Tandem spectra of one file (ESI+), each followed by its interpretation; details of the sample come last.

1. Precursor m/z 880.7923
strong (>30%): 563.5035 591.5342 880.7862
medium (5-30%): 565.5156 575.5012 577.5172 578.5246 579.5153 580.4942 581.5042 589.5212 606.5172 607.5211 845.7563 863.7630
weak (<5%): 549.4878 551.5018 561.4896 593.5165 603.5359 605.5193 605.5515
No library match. No confident formula. Precursor loses NH3 to 863.7630, H2O + NH3 to 845.7563. Retention time: 9.6 min.

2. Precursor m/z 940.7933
strong (>30%): 940.7866
medium (5-30%): 603.5317 617.5082 641.5098 905.7546 923.7719
weak (<5%): 339.2877 577.5205 589.4760 591.4934 599.4993 601.5096 615.4972 619.5308 623.5018 625.5225 627.5309 629.5502 643.5251 653.5384 655.5747 667.5237
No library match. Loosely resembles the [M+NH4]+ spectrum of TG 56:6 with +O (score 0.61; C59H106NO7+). No confident formula. Precursor loses H2O + NH3 to 905.7546. Retention time: 9.6 min.

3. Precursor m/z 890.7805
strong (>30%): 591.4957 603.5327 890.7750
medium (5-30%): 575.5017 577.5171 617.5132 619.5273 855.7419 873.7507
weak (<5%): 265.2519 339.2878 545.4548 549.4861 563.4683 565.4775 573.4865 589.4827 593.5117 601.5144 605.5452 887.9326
Tentative composition C55H104NO7+. Retention time: 9.6 min.

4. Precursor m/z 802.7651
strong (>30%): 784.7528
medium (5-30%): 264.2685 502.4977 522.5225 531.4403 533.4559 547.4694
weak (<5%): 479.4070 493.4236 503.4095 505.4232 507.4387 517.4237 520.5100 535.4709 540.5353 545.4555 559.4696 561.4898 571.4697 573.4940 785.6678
Likely formula C52H99NO4 ([M+H]+, ion C52H100NO4+). Confidence 0.78. Retention time: 9.6 min.
Chance of each structure for C52H99NO4 [M+H]+: 0.37 CCCCCCCCC=CCCCCCCCC(=O)OCC(NC(=O)CCCCCCCCCCCCCCC)C(O)C=CCCCCCCCCCCCCC; 0.06 CCCCCCCCC=CCCCCCCCC(=O)NC(COC(=O)CCCCCCCCCCCCCCC)C(O)C=CCCCCCCCCCCCCC; 0.57 other

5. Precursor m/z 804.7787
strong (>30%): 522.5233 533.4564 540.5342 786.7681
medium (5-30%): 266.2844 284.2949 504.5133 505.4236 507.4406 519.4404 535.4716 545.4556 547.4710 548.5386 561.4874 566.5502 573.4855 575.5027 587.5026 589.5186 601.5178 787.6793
Tentative composition C52H102NO4+. Confidence 0.53. Retention time: 9.7 min.
Chance of each structure for C52H101NO4 [M+H]+: 0.14 CCCCCCCCC=CCCCCCCCC(=O)OCC(NC(=O)CCCCCCCCCCCCCCC)C(O)CCCCCCCCCCCCCCC (in silico); 0.86 other

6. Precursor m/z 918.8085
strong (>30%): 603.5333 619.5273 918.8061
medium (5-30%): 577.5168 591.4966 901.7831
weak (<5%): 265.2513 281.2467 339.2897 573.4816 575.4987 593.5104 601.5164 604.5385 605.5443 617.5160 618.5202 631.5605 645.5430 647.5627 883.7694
Tentative composition C57H108NO7+. Retention time: 9.8 min.

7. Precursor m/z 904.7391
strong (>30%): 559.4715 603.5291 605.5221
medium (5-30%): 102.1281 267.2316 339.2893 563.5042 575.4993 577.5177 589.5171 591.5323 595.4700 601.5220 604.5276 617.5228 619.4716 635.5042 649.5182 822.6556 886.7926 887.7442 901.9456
Tentative composition C58H98NO6+. Retention time: 9.9 min.

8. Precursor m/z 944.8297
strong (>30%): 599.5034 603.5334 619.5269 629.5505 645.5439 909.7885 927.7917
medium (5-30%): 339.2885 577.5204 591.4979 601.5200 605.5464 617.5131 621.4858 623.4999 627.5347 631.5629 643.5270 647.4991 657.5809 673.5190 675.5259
Assigned ions: 645.5439 C41H73O5+, 603.5334 C39H71O4+. Likely formula C59H106O7 ([M+NH4]+, ion C59H110NO7+). Likely class: Glycerolipids. Confidence 0.96. Retention time: 9.9 min.

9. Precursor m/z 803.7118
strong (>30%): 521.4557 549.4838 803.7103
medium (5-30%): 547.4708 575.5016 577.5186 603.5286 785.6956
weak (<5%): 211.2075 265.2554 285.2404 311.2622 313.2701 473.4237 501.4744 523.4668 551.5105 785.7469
Composition C51H95O6+; not identified further. Another ion of the same compound would help confirm this. Confidence 0.94. Retention time: 10.1 min.

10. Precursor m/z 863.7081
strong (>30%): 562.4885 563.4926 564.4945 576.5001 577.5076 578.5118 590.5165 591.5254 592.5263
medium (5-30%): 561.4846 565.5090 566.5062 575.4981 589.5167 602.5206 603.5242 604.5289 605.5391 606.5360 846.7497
Tentative composition C54H96NaO6+. Another ion of the same compound would help confirm this. Retention time: 10.2 min.

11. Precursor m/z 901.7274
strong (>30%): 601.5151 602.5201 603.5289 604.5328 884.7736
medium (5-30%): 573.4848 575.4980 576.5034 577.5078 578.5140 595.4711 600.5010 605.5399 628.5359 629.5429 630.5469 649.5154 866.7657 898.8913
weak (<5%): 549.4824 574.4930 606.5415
Composition C57H98NaO6+; not identified further. Another ion of the same compound would help confirm this. Retention time: 10.2 min.

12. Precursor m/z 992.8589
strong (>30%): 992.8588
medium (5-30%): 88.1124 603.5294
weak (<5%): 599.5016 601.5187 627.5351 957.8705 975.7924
Tentative composition C64H114NO6+. This scan alone may not settle the call. Confidence 0.69. Retention time: 10.2 min.

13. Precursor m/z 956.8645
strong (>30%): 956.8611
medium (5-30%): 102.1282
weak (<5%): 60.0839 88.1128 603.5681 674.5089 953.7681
Tentative composition C61H114NO6+. This scan alone may not settle the call. Confidence 0.70. Retention time: 10.3 min.

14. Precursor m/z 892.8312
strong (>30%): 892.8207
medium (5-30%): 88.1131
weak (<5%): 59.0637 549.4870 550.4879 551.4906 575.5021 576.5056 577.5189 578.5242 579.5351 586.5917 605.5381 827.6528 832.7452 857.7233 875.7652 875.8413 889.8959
Tentative composition C56H110NO6+. This scan alone may not settle the call. Retention time: 10.4 min.

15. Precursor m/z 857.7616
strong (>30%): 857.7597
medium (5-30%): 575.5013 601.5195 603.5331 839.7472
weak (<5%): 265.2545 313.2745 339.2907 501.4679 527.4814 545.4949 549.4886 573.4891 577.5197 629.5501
Tentative composition C55H101O6+. Retention time: 10.4 min.

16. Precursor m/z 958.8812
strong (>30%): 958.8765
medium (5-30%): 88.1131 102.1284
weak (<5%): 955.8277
Tentative composition C61H116NO6+. This scan alone may not settle the call. Retention time: 10.5 min.

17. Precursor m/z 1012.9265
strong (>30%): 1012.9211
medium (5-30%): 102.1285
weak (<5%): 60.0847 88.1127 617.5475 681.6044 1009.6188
Tentative composition C65H122NO6+. Likely class: Glycerolipids. This scan alone may not settle the call. Confidence 0.86. Retention time: 10.7 min.

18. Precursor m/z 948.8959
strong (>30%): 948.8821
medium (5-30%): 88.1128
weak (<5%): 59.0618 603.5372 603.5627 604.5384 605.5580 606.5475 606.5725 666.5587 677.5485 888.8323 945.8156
Tentative composition C60H118NO6+. This scan alone may not settle the call. Confidence 0.71. Retention time: 10.8 min.

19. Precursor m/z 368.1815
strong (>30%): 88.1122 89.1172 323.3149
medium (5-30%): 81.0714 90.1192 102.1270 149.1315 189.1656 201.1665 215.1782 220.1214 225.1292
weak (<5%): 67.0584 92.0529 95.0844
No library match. No confident formula. Fragments with one fitting formula: 149.1315 C11H17+, 102.1270 C6H16N+, 88.1122 C5H14N+. Retention time: 10.9 min.

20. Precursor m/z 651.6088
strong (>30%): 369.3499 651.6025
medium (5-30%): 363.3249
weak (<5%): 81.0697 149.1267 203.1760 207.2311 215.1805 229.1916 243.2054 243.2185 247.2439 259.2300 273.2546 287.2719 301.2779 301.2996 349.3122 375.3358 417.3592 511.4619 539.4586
Likely the lipid CE 18:1 (C45H78O2, [M+H]+). This scan alone may not settle the call. Confidence 0.83. Retention time: 10.9 min.

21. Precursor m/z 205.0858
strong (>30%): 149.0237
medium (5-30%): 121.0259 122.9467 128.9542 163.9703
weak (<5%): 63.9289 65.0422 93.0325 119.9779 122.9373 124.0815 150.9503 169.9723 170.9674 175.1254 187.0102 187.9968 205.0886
Likely Monobutyl phthalate, CCCCOC(=O)c1ccccc1C(=O)O or a close isomer (C12H14O4, [M+H-H2O]+). Likely class: Benzene and substituted derivatives. Confidence 0.82. Retention time: 11.0 min.
Chance of each structure for C12H14O4 [M+H-H2O]+: 0.39 Monobutyl phthalate, CCCCOC(=O)c1ccccc1C(=O)O; 0.61 other

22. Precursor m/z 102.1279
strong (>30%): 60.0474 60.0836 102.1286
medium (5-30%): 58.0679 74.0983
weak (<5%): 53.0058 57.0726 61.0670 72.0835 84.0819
Tentative composition C6H16N+. Retention time: 11.2 min.

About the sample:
Method: positive mode QTOF lipidomics
Run type: pooled QC
Project: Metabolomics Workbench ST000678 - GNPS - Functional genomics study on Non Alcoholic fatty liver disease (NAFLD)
